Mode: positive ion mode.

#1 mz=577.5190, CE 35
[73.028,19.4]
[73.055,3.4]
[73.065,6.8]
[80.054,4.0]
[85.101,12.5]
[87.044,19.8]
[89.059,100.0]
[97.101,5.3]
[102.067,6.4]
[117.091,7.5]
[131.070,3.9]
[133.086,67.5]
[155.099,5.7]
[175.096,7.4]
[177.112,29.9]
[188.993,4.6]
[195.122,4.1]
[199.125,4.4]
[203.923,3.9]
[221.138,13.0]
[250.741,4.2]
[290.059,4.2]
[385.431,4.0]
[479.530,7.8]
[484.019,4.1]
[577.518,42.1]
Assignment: Ion formula C37H69O4+; adduct and structure open. Class: Glycerolipids. A better scan would help confirm this. (p = 0.97) The spectrum may be mixed. Observed at 9.1 min.
Peaks: 73.028 = C3H5O2+ | 73.065 = C4H9O+ | 85.101 = C6H13+ | 87.044 = C4H7O2+ | 97.101 = C7H13+ | 117.091 = C6H13O2+ | 175.096 = C8H15O4+ | 577.518 = C37H69O4+ (precursor)

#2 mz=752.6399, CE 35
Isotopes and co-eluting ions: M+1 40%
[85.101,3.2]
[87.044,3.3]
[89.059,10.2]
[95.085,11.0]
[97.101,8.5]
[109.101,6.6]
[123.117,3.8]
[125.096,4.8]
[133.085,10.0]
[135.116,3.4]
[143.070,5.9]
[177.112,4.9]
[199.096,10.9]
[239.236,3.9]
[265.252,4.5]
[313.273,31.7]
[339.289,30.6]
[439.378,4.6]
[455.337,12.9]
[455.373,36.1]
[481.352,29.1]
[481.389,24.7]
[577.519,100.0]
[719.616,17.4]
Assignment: Ion formula probably C45H86NO7+. Observed at 9.0 min.
Peaks: 95.085 = C7H11+ | 97.101 = C7H13+ | 109.101 = C8H13+ | 125.096 = C8H13O+ | 143.070 = C7H11O3+ | 199.096 = C10H15O4+ | 265.252 = C18H33O+ | 313.273 = C19H37O3+ | 339.289 = C21H39O3+ | 439.378 = C27H51O4+ | 455.337 = C26H47O6+ | 455.373 = C27H51O5+ | 481.352 = C28H49O6+ | 481.389 = C29H53O5+ | 577.519 = C37H69O4+

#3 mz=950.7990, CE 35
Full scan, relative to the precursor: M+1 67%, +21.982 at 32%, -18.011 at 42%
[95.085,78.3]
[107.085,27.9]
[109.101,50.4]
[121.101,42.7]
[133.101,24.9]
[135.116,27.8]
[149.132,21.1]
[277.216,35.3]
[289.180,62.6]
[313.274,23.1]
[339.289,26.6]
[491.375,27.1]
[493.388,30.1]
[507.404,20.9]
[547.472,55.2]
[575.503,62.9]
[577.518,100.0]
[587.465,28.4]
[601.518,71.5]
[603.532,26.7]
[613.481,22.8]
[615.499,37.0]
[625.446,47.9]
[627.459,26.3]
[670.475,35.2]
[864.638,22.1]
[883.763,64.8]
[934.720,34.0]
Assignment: Ion formula probably C57H108NO9+. (p = 0.51). Observed at 9.0 min.
Peaks: 95.085 = C7H11+ | 107.085 = C8H11+ | 109.101 = C8H13+ | 121.101 = C9H13+ | 135.116 = C10H15+ | 149.132 = C11H17+ | 277.216 = C18H29O2+ | 289.180 = C18H25O3+ | 313.274 = C19H37O3+ | 339.289 = C21H39O3+ | 491.375 = C33H49NO2+• | 493.388 = C30H53O5+ | 507.404 = C31H55O5+ | 547.472 = C35H63O4+ | 575.503 = C37H67O4+ | 577.518 = C37H69O4+ | 601.518 = C39H69O4+ | 603.532 = C39H71O4+ | 883.763 = C56H101NO6+•

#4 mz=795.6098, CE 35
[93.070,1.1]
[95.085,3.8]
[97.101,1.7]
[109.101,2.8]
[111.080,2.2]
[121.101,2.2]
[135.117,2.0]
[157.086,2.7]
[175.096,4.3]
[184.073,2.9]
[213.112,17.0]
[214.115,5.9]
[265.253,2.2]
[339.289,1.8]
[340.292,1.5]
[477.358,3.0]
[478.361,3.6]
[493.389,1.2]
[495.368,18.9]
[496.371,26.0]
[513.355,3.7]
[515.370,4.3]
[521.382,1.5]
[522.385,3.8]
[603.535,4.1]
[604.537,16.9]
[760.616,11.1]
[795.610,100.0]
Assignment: Ion formula probably C48H84NaO7+. The spectrum may be mixed. Observed at 9.0 min.
Peaks: 93.070 = C7H9+ | 95.085 = C7H11+ | 97.101 = C7H13+ | 109.101 = C8H13+ | 111.080 = C7H11O+ | 121.101 = C9H13+ | 135.117 = C10H15+ | 157.086 = C8H13O3+ | 175.096 = C8H15O4+ | 184.073 = C9H12O4+• | 213.112 = C11H17O4+ | 265.253 = C18H33O+ | 339.289 = C21H39O3+ | 477.358 = C29H49O5+ | 493.389 = C30H53O5+ | 495.368 = C29H51O6+ | 603.535 = C39H71O4+ | 795.610 = C48H84NaO7+ (precursor)

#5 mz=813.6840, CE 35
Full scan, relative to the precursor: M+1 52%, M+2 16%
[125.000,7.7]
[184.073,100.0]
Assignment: Likely the lipid SM 42:2;O2 (C47H93N2O6P, [M+H]+). (p = 0.88). Observed at 9.0 min.
Peaks: 125.000 = C2H6O4P+ | 184.073 = C5H15NO4P+

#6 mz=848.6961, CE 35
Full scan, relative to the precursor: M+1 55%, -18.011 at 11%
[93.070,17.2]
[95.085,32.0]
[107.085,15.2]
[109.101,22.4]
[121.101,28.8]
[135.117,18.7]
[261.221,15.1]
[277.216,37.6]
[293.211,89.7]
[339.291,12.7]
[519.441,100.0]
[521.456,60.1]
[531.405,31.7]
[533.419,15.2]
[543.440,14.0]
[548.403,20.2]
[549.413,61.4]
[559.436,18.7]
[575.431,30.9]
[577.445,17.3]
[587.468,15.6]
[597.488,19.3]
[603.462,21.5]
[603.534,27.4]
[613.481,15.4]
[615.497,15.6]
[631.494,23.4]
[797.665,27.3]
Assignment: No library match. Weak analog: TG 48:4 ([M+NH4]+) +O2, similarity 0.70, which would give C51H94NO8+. Formula: undetermined. Fragments with one fitting formula: 135.117 C10H15+, 121.101 C9H13+, 109.101 C8H13+, 107.085 C8H11+, 95.085 C7H11+, 93.070 C7H9+. Observed at 9.0 min.

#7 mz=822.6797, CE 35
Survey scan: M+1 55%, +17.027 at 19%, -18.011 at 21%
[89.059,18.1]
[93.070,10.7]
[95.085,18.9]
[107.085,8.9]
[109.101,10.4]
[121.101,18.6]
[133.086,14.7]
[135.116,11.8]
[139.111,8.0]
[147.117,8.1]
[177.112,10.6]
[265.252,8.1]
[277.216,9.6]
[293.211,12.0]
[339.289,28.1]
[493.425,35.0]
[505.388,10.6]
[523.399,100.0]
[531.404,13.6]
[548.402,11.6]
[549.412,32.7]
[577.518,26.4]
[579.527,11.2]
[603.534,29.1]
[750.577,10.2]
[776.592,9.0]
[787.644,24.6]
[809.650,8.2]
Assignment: Ion formula probably C49H92NO8+. Observed at 9.0 min.
Peaks: 93.070 = C7H9+ | 95.085 = C7H11+ | 107.085 = C8H11+ | 109.101 = C8H13+ | 121.101 = C9H13+ | 135.116 = C10H15+ | 139.111 = C9H15O+ | 147.117 = C11H15+ | 265.252 = C18H33O+ | 277.216 = C18H29O2+ | 293.211 = C18H29O3+ | 339.289 = C21H39O3+ | 493.425 = C31H57O4+ | 505.388 = C31H53O5+ | 523.399 = C31H55O6+ | 549.412 = C33H57O6+ | 577.518 = C37H69O4+ | 603.534 = C39H71O4+ | 787.644 = C49H87O7+ (loss of H2O + NH3)

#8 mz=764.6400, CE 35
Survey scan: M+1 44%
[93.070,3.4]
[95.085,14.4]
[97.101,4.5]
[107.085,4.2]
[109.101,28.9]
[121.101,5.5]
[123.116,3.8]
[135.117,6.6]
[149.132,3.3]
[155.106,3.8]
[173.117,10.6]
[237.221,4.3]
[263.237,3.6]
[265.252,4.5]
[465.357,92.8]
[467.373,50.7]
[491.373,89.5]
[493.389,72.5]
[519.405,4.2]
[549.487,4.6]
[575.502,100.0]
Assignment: C46H86NO7+; most likely C46H82O7 as [M+NH4]+. No structure assigned. Class: Glycerolipids. (p = 0.96). Observed at 9.0 min.
Peaks: 95.085 = C7H11+ | 97.101 = C7H13+ | 107.085 = C8H11+ | 109.101 = C8H13+ | 121.101 = C9H13+ | 135.117 = C10H15+ | 173.117 = C9H17O3+ | 237.221 = C16H29O+ | 265.252 = C18H33O+ | 465.357 = C28H49O5+ | 467.373 = C28H51O5+ | 491.373 = C30H51O5+ | 493.389 = C30H53O5+ | 519.405 = C32H55O5+ | 549.487 = C35H65O4+ | 575.502 = C37H67O4+

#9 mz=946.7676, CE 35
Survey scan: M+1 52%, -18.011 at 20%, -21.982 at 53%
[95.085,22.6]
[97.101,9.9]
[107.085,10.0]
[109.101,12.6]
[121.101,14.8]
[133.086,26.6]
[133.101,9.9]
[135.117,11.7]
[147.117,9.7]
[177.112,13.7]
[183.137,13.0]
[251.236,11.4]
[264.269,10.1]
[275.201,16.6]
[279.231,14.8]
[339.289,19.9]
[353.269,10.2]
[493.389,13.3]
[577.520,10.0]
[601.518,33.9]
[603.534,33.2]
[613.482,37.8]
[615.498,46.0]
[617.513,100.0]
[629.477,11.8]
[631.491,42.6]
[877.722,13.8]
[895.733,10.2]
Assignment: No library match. Formula: undetermined. Fragments with one fitting formula: 147.117 C11H15+, 135.117 C10H15+, 121.101 C9H13+, 109.101 C8H13+, 107.085 C8H11+, 97.101 C7H13+, 95.085 C7H11+. Observed at 9.0 min.

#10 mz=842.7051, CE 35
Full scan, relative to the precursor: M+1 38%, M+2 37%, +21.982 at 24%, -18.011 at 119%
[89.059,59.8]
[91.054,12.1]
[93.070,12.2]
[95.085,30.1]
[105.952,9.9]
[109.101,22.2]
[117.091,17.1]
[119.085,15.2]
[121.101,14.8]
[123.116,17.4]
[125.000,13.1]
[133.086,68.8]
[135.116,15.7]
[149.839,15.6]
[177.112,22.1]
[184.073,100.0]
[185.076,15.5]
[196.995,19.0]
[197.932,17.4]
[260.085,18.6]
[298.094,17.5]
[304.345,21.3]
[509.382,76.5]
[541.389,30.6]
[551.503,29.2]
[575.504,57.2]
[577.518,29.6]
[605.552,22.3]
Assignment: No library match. Formula: undetermined. Fragments with one fitting formula: 135.116 C10H15+, 123.116 C9H15+, 121.101 C9H13+, 119.085 C9H11+, 117.091 C6H13O2+, 109.101 C8H13+, 95.085 C7H11+, 93.070 C7H9+, 91.054 C7H7+, 89.059 C4H9O2+. Observed at 9.0 min.

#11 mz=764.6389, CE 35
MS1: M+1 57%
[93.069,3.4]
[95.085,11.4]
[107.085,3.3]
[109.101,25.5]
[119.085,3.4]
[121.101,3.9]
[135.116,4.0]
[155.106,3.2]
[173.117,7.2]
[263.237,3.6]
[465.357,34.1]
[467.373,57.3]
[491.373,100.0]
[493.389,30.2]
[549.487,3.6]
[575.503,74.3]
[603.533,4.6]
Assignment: C46H86NO7+; most likely C46H82O7 as [M+NH4]+. No structure assigned. Class: Glycerolipids. (p = 0.95). Observed at 9.0 min.
Peaks: 95.085 = C7H11+ | 109.101 = C8H13+ | 135.116 = C10H15+ | 173.117 = C9H17O3+ | 465.357 = C28H49O5+ | 467.373 = C28H51O5+ | 491.373 = C30H51O5+ | 493.389 = C30H53O5+ | 575.503 = C37H67O4+ | 603.533 = C39H71O4+

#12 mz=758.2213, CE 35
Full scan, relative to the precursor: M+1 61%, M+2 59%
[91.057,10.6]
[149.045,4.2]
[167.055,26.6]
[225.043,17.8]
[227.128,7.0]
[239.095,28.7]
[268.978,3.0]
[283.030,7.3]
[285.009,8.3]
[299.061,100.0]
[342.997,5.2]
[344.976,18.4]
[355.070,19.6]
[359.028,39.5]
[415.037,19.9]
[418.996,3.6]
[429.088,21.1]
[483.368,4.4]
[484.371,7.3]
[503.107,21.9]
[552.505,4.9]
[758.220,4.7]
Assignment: Reads as siloxane background ion. (p = 0.95). Observed at 9.0 min.

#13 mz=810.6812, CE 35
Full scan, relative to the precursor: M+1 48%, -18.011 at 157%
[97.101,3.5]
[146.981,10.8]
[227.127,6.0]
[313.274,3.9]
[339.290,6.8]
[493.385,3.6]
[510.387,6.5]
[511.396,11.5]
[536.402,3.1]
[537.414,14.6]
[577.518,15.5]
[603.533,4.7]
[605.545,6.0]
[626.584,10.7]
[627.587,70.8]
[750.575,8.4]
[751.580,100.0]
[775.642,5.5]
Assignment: Ion formula probably C48H92NO8+. A better scan would help confirm this. Observed at 9.0 min.

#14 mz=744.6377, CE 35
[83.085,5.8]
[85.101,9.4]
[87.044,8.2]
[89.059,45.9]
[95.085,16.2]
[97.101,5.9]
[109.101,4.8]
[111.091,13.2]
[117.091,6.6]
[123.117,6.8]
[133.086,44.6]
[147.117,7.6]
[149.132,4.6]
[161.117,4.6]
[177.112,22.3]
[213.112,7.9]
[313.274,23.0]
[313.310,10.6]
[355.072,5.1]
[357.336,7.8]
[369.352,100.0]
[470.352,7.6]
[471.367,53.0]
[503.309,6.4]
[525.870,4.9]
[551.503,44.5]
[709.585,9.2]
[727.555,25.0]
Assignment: [M+NH4]+ of C43H82O8; a weak lead is CCCCCCCCCCCCCCCC(=O)OC(CO)COCC(COC(=O)CCCC)OC(=O)CCCCCCCCCCCCCCC or something close to it. Class: Glycerolipids. A better scan would help confirm this. (p = 0.51) The spectrum may be mixed. Observed at 9.0 min.
Peaks: 83.085 = C6H11+ | 85.101 = C6H13+ | 87.044 = C4H7O2+ | 95.085 = C7H11+ | 97.101 = C7H13+ | 109.101 = C8H13+ | 117.091 = C6H13O2+ | 123.117 = C9H15+ | 147.117 = C11H15+ | 149.132 = C11H17+ | 161.117 = C8H17O3+ | 213.112 = C11H17O4+ | 313.274 = C19H37O3+ | 313.310 = C20H41O2+ | 357.336 = C22H45O3+ | 369.352 = C27H45+ | 471.367 = C27H51O6+ | 551.503 = C35H67O4+

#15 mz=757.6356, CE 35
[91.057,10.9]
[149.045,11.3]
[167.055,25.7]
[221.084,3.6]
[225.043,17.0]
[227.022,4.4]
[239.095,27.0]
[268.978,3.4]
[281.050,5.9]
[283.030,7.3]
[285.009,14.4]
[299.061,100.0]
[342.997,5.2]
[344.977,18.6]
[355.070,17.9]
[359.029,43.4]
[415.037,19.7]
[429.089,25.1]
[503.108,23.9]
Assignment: Reads as siloxane background ion. (p = 0.95). Observed at 9.0 min.

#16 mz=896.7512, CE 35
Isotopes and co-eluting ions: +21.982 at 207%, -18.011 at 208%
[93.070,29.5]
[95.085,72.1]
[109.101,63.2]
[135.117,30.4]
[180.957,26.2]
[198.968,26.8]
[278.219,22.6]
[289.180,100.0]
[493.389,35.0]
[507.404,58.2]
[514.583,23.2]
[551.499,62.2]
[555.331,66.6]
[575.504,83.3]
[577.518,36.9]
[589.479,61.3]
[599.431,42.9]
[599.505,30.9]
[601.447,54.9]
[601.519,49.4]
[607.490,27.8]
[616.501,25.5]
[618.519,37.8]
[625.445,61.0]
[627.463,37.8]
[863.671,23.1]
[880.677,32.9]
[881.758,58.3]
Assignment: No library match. Formula: undetermined. Fragments with one fitting formula: 135.117 C10H15+, 109.101 C8H13+, 95.085 C7H11+, 93.070 C7H9+. Observed at 9.0 min.

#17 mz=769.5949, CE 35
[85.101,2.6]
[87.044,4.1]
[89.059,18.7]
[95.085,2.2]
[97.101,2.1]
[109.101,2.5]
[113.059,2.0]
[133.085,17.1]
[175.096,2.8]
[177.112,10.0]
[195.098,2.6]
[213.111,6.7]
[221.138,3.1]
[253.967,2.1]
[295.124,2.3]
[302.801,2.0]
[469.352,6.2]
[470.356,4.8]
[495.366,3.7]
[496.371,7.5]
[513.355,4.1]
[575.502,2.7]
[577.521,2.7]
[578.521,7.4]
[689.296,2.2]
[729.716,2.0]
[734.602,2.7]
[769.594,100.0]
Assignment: Ion formula probably C46H82NaO7+. The spectrum may be mixed. Observed at 9.0 min.
Peaks: 85.101 = C6H13+ | 87.044 = C4H7O2+ | 95.085 = C7H11+ | 97.101 = C7H13+ | 109.101 = C8H13+ | 113.059 = C6H9O2+ | 175.096 = C8H15O4+ | 195.098 = C9H16NaO3+ | 213.111 = C11H17O4+ | 469.352 = C27H49O6+ | 513.355 = C30H50NaO5+ | 769.594 = C46H82NaO7+ (precursor)

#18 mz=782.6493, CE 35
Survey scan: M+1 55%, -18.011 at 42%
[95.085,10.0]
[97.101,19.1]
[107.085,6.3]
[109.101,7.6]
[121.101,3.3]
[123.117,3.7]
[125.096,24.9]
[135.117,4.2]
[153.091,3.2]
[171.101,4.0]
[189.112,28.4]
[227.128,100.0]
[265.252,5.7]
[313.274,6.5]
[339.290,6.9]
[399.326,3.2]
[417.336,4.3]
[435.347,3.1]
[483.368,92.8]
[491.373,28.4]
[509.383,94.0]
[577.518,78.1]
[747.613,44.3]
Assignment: Ion formula probably C46H88NO8+. Observed at 9.0 min.
Peaks: 95.085 = C7H11+ | 97.101 = C7H13+ | 107.085 = C8H11+ | 109.101 = C8H13+ | 125.096 = C8H13O+ | 135.117 = C10H15+ | 189.112 = C9H17O4+ | 227.128 = C12H19O4+ | 265.252 = C18H33O+ | 313.274 = C19H37O3+ | 339.290 = C21H39O3+ | 417.336 = C27H45O3+ | 483.368 = C28H51O6+ | 509.383 = C30H53O6+ | 577.518 = C37H69O4+ | 747.613 = C46H83O7+ (loss of H2O + NH3)

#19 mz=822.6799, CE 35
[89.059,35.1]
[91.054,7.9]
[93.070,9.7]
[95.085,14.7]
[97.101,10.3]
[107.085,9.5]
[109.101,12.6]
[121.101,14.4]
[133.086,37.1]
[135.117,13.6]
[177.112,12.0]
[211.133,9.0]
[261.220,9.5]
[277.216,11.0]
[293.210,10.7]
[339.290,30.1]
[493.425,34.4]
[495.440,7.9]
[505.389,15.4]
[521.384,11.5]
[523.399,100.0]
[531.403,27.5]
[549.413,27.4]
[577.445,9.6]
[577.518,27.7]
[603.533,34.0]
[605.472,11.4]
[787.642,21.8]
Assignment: Ion formula probably C49H92NO8+. The spectrum may be mixed. Observed at 9.0 min.
Peaks: 91.054 = C7H7+ | 93.070 = C7H9+ | 95.085 = C7H11+ | 97.101 = C7H13+ | 107.085 = C8H11+ | 109.101 = C8H13+ | 121.101 = C9H13+ | 135.117 = C10H15+ | 211.133 = C12H19O3+ | 261.220 = C18H29O+ | 277.216 = C18H29O2+ | 293.210 = C18H29O3+ | 339.290 = C21H39O3+ | 493.425 = C31H57O4+ | 495.440 = C31H59O4+ | 505.389 = C31H53O5+ | 521.384 = C31H53O6+ | 523.399 = C31H55O6+ | 549.413 = C33H57O6+ | 577.445 = C35H61O6+ | 577.518 = C37H69O4+ | 603.533 = C39H71O4+ | 787.642 = C49H87O7+ (loss of H2O + NH3)

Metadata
Instrument: Obitrap ID-X Tribrid
Study design: Human tibial bone from four body donors was sampled fresh and again after skeletonisation outdoors at several post-mortem intervals. Metabolomics and lipidomics were run to find markers that separate fresh from decomposed bone and estimate the post-mortem interval.
Run details: method: reversed-phase C18, positive ESI, lipidomics; run type: pooled QC; material: Bone
Study: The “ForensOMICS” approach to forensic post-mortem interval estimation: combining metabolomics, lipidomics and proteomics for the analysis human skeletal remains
